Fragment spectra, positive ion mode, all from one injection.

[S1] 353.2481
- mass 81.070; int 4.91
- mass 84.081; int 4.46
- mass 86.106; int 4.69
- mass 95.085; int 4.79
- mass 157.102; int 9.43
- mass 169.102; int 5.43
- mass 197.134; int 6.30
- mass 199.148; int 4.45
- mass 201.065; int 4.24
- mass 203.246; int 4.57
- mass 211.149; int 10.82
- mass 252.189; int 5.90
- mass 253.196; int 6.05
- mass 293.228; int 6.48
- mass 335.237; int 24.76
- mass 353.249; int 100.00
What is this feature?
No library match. No formula scored well. Losses from the precursor: H2O to 335.237, C2H4O2 to 293.228. Fragments with one fitting formula: 157.102 C12H13+, 95.085 C7H11+, 84.081 C5H10N+, 81.070 C6H9+. RT 226 s.

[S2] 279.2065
- mass 55.055; int 7.14; id C4H7+
- mass 83.049; int 7.95; id C5H7O+
- mass 101.060; int 24.90; id C5H9O2+
- mass 120.081; int 29.22; id C8H10N+
- mass 123.092; int 7.42; id C7H11N2+
- mass 179.154; int 33.47; id C11H19N2+
- mass 223.145; int 6.21
- mass 279.207; int 100.00; id C16H27N2O2+ precursor
What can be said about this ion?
Ion formula probably C16H27N2O2+. (p = 0.87). RT 200 s.

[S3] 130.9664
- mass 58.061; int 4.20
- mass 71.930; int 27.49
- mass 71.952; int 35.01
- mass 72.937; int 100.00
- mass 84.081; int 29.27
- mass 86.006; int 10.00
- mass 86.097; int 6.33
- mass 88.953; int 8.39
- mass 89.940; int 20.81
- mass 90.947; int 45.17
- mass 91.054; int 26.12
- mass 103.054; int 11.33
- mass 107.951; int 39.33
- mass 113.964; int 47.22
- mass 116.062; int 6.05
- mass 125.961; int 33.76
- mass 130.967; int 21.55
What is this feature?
Reads as inorganic or metal-containing ion. (p = 0.80). RT 207 s.

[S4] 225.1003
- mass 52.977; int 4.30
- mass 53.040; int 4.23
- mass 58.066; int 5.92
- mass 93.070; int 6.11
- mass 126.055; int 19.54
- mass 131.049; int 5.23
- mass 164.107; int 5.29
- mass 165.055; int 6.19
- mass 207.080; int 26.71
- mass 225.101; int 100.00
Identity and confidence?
Ion formula probably C12H14N2NaO+. Another ion of the same compound would help confirm this. RT 197 s.

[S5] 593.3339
- mass 55.054; int 4.60; id C4H7+
- mass 81.070; int 6.38; id C6H9+
- mass 83.086; int 6.22; id C6H11+
- mass 122.027; int 4.66
- mass 124.075; int 4.34; id C7H10NO+
- mass 126.091; int 4.97; id C7H12NO+
- mass 166.087; int 38.13; id C9H12NO2+
- mass 180.103; int 15.55; id C10H14NO2+
- mass 285.159; int 7.20
- mass 344.174; int 21.44; id C19H24N2O4+•
- mass 345.181; int 100.00; id C19H25N2O4+
- mass 346.186; int 5.11
- mass 468.250; int 40.43; id C26H34N3O5+
- mass 469.252; int 5.15
- mass 470.263; int 8.55; id C26H36N3O5+
- mass 593.332; int 27.66; id C33H45N4O6+ precursor
Which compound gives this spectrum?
Tentatively Urobilinogen, CCC1=C(C)C(Cc2[nH]c(Cc3[nH]c(CC4NC(=O)C(C)=C4CC)c(C)c3CCC(=O)O)c(CCC(=O)O)c2C)NC1=O (C33H44N4O6, [M+H]+). (p = 0.54). RT 230 s.
Ranked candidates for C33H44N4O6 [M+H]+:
Urobilinogen, CCC1=C(C)C(Cc2[nH]c(Cc3[nH]c(CC4NC(=O)C(C)=C4CC)c(C)c3CCC(=O)O)c(CCC(=O)O)c2C)NC1=O: 54%
something else: 46%

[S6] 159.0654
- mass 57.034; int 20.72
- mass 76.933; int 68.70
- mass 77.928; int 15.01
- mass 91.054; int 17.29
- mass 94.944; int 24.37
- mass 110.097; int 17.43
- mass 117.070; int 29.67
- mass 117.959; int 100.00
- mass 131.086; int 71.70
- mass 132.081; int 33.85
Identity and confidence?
Reads as inorganic or metal-containing ion. This scan alone may not settle the call. (p = 0.78). RT 225 s.

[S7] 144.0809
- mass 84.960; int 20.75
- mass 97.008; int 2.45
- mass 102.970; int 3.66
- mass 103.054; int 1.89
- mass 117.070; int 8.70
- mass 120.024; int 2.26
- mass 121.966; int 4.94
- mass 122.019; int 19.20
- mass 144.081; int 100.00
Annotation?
The ion is C10H10N+. May be an in-source fragment. RT 199 s.

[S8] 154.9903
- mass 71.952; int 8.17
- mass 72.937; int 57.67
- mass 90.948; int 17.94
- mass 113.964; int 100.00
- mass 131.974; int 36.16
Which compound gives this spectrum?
Reads as inorganic or metal-containing ion. (p = 0.80). RT 202 s.

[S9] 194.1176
- mass 58.066; int 19.30; id C3H8N+
- mass 71.952; int 8.22
- mass 107.049; int 3.05; id C7H7O+ (loss of C4H9NO)
- mass 111.968; int 2.88
- mass 112.978; int 2.92
- mass 130.989; int 5.03
- mass 135.044; int 62.45; id C8H7O2+ (loss of C3H9N)
- mass 136.048; int 2.82
- mass 194.117; int 100.00; id C11H16NO2+ precursor
What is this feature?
Ion C11H16NO2+, likely [M]+ of C11H16NO2; structure open. (p = 0.81). RT 197 s.
Ranked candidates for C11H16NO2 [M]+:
(4-carboxyphenyl)methyl-trimethylazanium, C[N+](C)(C)Cc1ccc(C(=O)O)cc1: 48%
(3-carboxyphenyl)methyl-trimethylazanium, C[N+](C)(C)Cc1cccc(C(=O)O)c1: 3%
something else: 49%

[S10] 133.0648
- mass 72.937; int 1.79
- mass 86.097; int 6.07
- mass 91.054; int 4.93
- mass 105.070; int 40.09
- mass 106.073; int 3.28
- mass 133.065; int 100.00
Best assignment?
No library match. No formula scored well. Losses from the precursor: CO to 105.070, C2H2O to 91.054. Fragments with one fitting formula: 105.070 C8H9+, 91.054 C7H7+, 86.097 C5H12N+. RT 196 s.

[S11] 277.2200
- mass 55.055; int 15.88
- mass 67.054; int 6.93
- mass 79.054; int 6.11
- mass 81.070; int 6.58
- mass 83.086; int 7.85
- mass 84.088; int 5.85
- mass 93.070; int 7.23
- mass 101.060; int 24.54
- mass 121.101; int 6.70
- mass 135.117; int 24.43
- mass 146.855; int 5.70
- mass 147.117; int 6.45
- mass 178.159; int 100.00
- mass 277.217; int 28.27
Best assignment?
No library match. No formula scored well. Fragments with one fitting formula: 67.054 C5H7+, 55.055 C4H7+. RT 211 s.

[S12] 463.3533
- mass 112.076; int 26.61; id C6H10NO+
- mass 411.193; int 5.32
- mass 446.327; int 100.00; id C27H44NO4+ (loss of NH3)
- mass 447.332; int 19.45
- mass 463.353; int 65.19; id C27H47N2O4+ precursor
What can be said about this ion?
Ion formula probably C27H47N2O4+. (p = 0.82). RT 225 s.

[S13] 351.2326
- mass 72.102; int 5.99
- mass 91.872; int 4.86
- mass 95.085; int 11.59; id C7H11+
- mass 157.101; int 99.02; id C12H13+
- mass 171.117; int 11.49; id C13H15+
- mass 183.117; int 5.91; id C14H15+
- mass 195.117; int 11.10; id C15H15+
- mass 197.132; int 24.96; id C15H17+
- mass 206.046; int 5.45
- mass 209.132; int 34.52; id C16H17+
- mass 223.148; int 10.25; id C17H19+
- mass 237.162; int 7.89
- mass 251.178; int 6.68
- mass 333.219; int 7.39
- mass 340.922; int 6.25
- mass 351.233; int 100.00; id C24H31O2+ precursor
Annotation?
Ion formula probably C24H31O2+. (p = 0.53). RT 232 s.

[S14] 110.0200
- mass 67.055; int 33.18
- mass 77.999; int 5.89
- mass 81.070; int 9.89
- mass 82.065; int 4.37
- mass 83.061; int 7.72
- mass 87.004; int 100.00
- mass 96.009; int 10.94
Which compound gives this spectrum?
Likely magnesium adduct ion: MgC2H4N3O+. This scan alone may not settle the call. (p = 0.90). RT 216 s.

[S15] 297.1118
- mass 133.065; int 100.00; id C9H9O+
- mass 149.060; int 28.54; id C9H9O2+
- mass 165.055; int 6.92; id C9H9O3+
- mass 232.929; int 16.24
- mass 250.938; int 12.90
- mass 279.102; int 10.90; id C18H15O3+ (loss of H2O)
- mass 297.112; int 28.52; id C18H17O4+ precursor
Annotation?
The ion is C18H17O4+. (p = 1.00). RT 215 s.
Ranked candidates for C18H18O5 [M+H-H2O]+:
4-Hydroxyenterolactone, O=C1OCC(Cc2cccc(O)c2)C1Cc1ccc(O)c(O)c1: 24%
5-Hydroxyenterolactone, O=C1OCC(Cc2cccc(O)c2)C1Cc1cc(O)cc(O)c1: 20%
6-Hydroxyenterolactone, O=C1OCC(Cc2cccc(O)c2)C1Cc1cc(O)ccc1O: 9%
2-Hydroxyenterolactone, O=C1OCC(Cc2cccc(O)c2)C1Cc1cccc(O)c1O: 4%
something else: 43%

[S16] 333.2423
- mass 85.064; int 4.86; id C5H9O+
- mass 107.086; int 11.79; id C8H11+
- mass 119.086; int 6.19; id C9H11+
- mass 131.049; int 21.46; id C9H7O+
- mass 133.102; int 7.21; id C10H13+
- mass 159.117; int 11.13; id C12H15+
- mass 275.059; int 5.70
- mass 279.207; int 6.11
- mass 315.236; int 5.82
- mass 333.244; int 100.00; id C21H33O3+ precursor
Annotation?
Tentatively Alfaxalone, CC(=O)C1CCC2C3CCC4CC(O)CCC4(C)C3C(=O)CC12C (C21H32O3, [M+H]+). Likely class: Steroids and steroid derivatives. (p = 0.65). RT 211 s.
Ranked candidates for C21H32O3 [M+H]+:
Alfaxalone, CC(=O)C1CCC2C3CCC4CC(O)CCC4(C)C3C(=O)CC12C: 65%
CC(=O)C1=CCC2C3CCC4CC(O)C(O)CC4(C)C3CCC12C: 8%
21-Hydroxypregnenolone, CC12CCC(O)CC1=CCC1C2CCC2(C)C(C(=O)CO)CCC12: 4%
CCC12CC(=O)C3C4CCC(O)CC4CCC3C1CCC2C(C)=O: 4%
oxymetholone, CC12CC(=CO)C(=O)CC1CCC1C2CCC2(C)C1CCC2(C)O: 3%
something else: 16%

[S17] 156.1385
- mass 57.070; int 17.33; id C4H9+ (loss of C5H9NO)
- mass 72.081; int 100.00; id C4H10N+ (loss of C5H8O)
- mass 72.937; int 10.38
- mass 97.028; int 11.47
- mass 110.071; int 9.16
- mass 113.964; int 7.69
- mass 114.965; int 5.62
- mass 115.964; int 13.61
What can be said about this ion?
Ion C9H18NO+, likely [M+H]+ of C9H17NO; structure open. (p = 0.78). RT 201 s.

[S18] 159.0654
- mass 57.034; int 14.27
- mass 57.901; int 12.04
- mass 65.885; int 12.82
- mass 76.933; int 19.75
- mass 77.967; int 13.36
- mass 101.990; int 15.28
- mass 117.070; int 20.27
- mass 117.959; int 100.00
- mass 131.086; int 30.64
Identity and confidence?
Ion formula probably C7H11O4+. This scan alone may not settle the call. RT 203 s.

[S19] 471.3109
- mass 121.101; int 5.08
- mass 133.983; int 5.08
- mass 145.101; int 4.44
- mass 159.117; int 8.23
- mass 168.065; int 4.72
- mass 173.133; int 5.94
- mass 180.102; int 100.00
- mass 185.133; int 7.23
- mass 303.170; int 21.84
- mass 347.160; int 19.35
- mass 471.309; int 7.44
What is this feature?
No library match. No formula scored well. Fragments with one fitting formula: 173.133 C13H17+, 159.117 C12H15+, 121.101 C9H13+. RT 228 s.

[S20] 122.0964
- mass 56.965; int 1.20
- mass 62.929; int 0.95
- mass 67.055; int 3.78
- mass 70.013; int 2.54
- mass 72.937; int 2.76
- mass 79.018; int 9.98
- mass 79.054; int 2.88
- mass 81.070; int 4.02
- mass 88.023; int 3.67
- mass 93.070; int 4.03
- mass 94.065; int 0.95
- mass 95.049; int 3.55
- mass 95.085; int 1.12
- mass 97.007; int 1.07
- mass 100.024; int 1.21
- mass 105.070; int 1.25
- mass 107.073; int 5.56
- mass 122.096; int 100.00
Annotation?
The ion is C8H12N+. RT 224 s.

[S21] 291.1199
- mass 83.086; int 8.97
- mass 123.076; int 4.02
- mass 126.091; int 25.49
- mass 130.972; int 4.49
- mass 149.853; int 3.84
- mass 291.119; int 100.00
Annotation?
Ion formula probably C14H20NaO5+. This scan alone may not settle the call. RT 195 s.

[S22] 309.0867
- mass 206.084; int 5.83
- mass 263.082; int 100.00; id C16H11N2O2+ (loss of CH2O2)
- mass 264.086; int 8.36
- mass 281.092; int 43.48; id C16H13N2O3+ (loss of CO)
- mass 309.087; int 98.68; id C17H13N2O4+ precursor
What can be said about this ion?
[M+H]+ of C17H12N2O4, probably Flazin, O=C(O)c1cc2c([nH]c3ccccc32)c(-c2ccc(CO)o2)n1. (p = 0.75). RT 229 s.
Ranked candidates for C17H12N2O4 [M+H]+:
Flazin, O=C(O)c1cc2c([nH]c3ccccc32)c(-c2ccc(CO)o2)n1: 75%
something else: 25%

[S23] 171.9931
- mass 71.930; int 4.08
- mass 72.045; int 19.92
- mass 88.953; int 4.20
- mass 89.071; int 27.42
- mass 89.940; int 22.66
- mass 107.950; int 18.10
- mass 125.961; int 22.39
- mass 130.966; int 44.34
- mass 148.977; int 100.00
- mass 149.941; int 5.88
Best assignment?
Reads as inorganic or metal-containing ion. (p = 0.80). RT 213 s.

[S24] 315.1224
- mass 105.070; int 5.08; id C8H9+
- mass 107.049; int 56.01; id C7H7O+
- mass 121.065; int 4.07; id C8H9O+
- mass 123.044; int 25.95; id C7H7O2+
- mass 133.065; int 100.00; id C9H9O+
- mass 149.060; int 95.31; id C9H9O2+
- mass 161.059; int 4.85; id C10H9O2+
- mass 165.055; int 4.53; id C9H9O3+
- mass 261.092; int 4.20; id C18H13O2+ (loss of 3 H2O)
- mass 279.101; int 21.62; id C18H15O3+ (loss of 2 H2O)
- mass 297.111; int 29.74; id C18H17O4+ (loss of H2O)
- mass 315.122; int 12.60; id C18H19O5+ precursor
Identity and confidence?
Tentatively 6-Hydroxyenterolactone, O=C1OCC(Cc2cccc(O)c2)C1Cc1cc(O)ccc1O or a related isomer (C18H18O5, [M+H]+). (p = 0.52). RT 214 s.
Ranked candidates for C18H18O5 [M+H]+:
5-Hydroxyenterolactone, O=C1OCC(Cc2cccc(O)c2)C1Cc1cc(O)cc(O)c1: 26%
4'-Hydroxyenterolactone, O=C1OCC(Cc2ccc(O)c(O)c2)C1Cc1cccc(O)c1: 10%
4-Hydroxyenterolactone, O=C1OCC(Cc2cccc(O)c2)C1Cc1ccc(O)c(O)c1: 8%
6'-Hydroxyenterolactone, O=C1OCC(Cc2cc(O)ccc2O)C1Cc1cccc(O)c1: 4%
6-Hydroxyenterolactone, O=C1OCC(Cc2cccc(O)c2)C1Cc1cc(O)ccc1O: 4%
something else: 48%

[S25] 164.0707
- mass 136.076; int 100.00; id C8H10NO+ (loss of CO)
- mass 164.070; int 26.27; id C9H10NO2+ precursor
Which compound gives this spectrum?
The ion is C9H10NO2+. This scan alone may not settle the call. (p = 0.98). RT 206 s.
Ranked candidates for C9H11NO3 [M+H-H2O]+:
Tyrosine, NC(Cc1ccc(O)cc1)C(=O)O: 27%
something else: 73%

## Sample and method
Organism or sample type: Rattus
Instrument: Q Exactive
Preparation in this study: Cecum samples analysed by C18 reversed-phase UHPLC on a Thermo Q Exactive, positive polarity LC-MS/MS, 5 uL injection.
Material: cecum
Method: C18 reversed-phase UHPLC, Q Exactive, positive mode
Dataset: SEED - Rat Cecum
Repository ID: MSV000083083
